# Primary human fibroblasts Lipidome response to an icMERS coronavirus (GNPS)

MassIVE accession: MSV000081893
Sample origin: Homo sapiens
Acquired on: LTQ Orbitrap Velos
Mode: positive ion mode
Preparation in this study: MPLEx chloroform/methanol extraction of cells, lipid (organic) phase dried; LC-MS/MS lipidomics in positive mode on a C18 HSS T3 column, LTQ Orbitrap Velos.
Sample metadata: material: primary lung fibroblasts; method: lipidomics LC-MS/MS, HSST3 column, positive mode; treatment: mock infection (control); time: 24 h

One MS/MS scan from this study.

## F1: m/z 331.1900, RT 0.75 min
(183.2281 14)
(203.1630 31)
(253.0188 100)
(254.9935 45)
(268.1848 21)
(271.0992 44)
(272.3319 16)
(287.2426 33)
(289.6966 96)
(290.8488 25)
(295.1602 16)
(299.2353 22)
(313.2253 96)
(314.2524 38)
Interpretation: Best ion formula, uncertain: C20H27O4+. Some main peaks are unassigned, so the spectrum may be mixed.
